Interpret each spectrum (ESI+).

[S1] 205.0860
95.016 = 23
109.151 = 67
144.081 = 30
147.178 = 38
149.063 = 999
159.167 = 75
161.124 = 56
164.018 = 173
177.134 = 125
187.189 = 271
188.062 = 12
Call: Best ion formula, uncertain: C12H13O3+. This scan alone may not settle the call. Much of the strong signal is not assigned to this ion. Elutes at 1256 s.

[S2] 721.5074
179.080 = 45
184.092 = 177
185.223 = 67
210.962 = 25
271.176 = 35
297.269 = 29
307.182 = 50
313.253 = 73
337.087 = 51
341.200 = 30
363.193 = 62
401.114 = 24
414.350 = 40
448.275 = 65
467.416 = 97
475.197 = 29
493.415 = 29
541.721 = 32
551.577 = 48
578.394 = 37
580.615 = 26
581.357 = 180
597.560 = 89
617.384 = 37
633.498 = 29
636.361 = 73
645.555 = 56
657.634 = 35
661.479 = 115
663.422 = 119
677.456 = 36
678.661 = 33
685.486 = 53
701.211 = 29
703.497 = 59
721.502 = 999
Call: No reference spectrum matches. No formula scored well. Precursor loses H2O to 703.497, 2 H2O to 685.486. Elutes at 1257 s.

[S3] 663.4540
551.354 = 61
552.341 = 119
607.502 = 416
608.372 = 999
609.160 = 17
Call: Composition C42H64O4P+; not identified further. This scan alone may not settle the call. Much of the strong signal is not assigned to this ion. Elutes at 1258 s.

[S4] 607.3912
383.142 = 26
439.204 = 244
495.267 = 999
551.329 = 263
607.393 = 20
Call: Likely formula C38H55O4P ([M+H]+, ion C38H56O4P+). Elutes at 1260 s.
Peak formulas, by exact mass: 607.393 C38H56O4P+ (precursor) | 551.329 C34H48O4P+ (loss of C4H8) | 495.267 C30H40O4P+ (loss of C8H16) | 439.204 C26H32O4P+ (loss of C12H24)
Candidates for C38H55O4P [M+H]+, with the chance of each: 16% CC(C)(C)c1ccc(OP(=O)(Oc2ccc(C(C)(C)C)cc2C(C)(C)C)Oc2ccc(C(C)(C)C)cc2C(C)(C)C)cc1 (in silico) | 4% (2-tert-butylphenyl) bis(2,4-ditert-butylphenyl) phosphate, CC(C)(C)c1ccc(OP(=O)(Oc2ccccc2C(C)(C)C)Oc2ccc(C(C)(C)C)cc2C(C)(C)C)c(C(C)(C)C)c1 | 80% none of these

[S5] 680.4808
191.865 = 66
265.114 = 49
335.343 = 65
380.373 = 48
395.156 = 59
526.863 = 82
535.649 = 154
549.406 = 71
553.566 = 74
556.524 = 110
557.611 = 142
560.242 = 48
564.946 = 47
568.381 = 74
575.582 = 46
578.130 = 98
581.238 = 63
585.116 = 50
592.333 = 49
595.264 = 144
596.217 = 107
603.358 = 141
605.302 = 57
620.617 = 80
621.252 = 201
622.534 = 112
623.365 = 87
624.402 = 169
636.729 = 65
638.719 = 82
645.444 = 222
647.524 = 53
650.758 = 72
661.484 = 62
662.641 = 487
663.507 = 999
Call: Best ion formula, uncertain: C42H67NO4P+. This ion alone may not settle the call. Elutes at 1263 s.

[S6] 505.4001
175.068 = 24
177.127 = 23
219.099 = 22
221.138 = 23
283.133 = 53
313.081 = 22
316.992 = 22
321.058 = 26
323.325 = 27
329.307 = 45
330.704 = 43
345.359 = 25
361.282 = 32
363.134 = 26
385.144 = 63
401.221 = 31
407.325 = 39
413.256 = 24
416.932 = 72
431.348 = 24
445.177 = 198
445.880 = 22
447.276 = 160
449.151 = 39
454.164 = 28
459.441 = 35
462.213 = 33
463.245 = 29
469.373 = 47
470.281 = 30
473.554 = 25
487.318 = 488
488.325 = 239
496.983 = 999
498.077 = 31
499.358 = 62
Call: Best ion formula, uncertain: C30H53N2O4+. This scan alone may not settle the call. Much of the strong signal is not assigned to this ion. Elutes at 1279 s.

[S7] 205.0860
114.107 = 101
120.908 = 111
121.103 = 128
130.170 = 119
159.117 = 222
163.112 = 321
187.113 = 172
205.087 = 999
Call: Best ion formula, uncertain: C12H13O3+. This scan alone may not settle the call. Elutes at 1285 s.

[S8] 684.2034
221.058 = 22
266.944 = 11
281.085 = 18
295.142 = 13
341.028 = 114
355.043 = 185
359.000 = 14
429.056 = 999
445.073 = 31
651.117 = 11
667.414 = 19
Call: Reads as siloxane background ion. This scan alone may not settle the call. Elutes at 1298 s.

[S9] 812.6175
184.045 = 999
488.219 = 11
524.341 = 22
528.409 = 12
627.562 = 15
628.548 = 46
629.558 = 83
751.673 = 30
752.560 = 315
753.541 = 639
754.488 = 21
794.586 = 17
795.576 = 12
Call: Best ion formula, uncertain: C46H87NO8P+. This scan alone may not settle the call. Elutes at 1305 s.

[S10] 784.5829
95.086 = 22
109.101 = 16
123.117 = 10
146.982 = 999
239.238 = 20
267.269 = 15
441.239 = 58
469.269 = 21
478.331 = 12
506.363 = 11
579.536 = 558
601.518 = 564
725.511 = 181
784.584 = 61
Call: Best ion formula, uncertain: C42H84NNaO8P+. Elutes at 1308 s.
Peak formulas, by exact mass: 784.584 C42H84NNaO8P+ (precursor) | 725.511 C39H75NaO8P+ (loss of C3H9N) | 579.536 C37H71O4+ | 441.239 C21H39NaO6P+ | 146.982 C2H5NaO4P+

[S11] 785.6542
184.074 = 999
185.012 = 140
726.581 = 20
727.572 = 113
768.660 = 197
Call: Likely formula C45H89N2O6P ([M+H]+, ion C45H90N2O6P+). Class: Sphingolipids. Elutes at 1314 s.
Peak formulas, by exact mass: 185.012 C6H6N2O3P+ | 184.074 C5H15NO4P+

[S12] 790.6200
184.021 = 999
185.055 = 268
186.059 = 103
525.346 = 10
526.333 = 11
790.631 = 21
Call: Best ion formula, uncertain: C47H84NO8+. Elutes at 1318 s.

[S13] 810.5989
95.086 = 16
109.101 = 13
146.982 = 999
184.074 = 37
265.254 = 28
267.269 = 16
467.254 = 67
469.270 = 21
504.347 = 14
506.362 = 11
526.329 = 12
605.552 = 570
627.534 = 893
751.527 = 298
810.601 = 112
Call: Composition C44H86NNaO8P+; not identified further. This scan alone may not settle the call. Elutes at 1318 s.
Peak formulas, by exact mass: 810.601 C44H86NNaO8P+ (precursor) | 751.527 C41H77NaO8P+ (loss of C3H9N) | 605.552 C39H73O4+ | 467.254 C23H41NaO6P+ | 146.982 C2H5NaO4P+

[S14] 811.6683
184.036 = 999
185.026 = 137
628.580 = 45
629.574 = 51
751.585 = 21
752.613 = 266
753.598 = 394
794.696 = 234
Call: Best ion formula, uncertain: C47H92N2O6P+. This scan alone may not settle the call. Elutes at 1321 s.

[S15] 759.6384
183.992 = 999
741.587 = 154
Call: Likely the lipid PE-Cer 41:1;O2 (C43H87N2O6P, [M+H]+). This scan alone may not settle the call. Elutes at 1325 s.
Peak formulas, by exact mass: 183.992 C7H5O4P+•

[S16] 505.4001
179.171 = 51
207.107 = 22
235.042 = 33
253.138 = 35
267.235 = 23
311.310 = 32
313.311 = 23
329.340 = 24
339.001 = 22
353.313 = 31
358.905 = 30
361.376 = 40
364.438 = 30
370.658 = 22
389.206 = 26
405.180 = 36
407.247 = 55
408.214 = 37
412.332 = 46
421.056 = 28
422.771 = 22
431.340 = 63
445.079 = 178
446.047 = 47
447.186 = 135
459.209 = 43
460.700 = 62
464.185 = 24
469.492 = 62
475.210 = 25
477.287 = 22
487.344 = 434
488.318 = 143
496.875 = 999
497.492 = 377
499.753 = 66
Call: Best ion formula, uncertain: C30H53N2O4+. This scan alone may not settle the call. Much of the strong signal is not assigned to this ion. Elutes at 1333 s.

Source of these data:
Source: Homo sapiens
Instrument: LTQ Velos ETD
Study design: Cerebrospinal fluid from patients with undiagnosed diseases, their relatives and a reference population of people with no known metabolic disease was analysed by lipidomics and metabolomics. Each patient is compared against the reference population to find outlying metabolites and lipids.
This injection: clinical group: reference population, no known metabolic disease; method: LC-MS/MS lipidomics, positive mode; material: cerebrospinal fluid
Study: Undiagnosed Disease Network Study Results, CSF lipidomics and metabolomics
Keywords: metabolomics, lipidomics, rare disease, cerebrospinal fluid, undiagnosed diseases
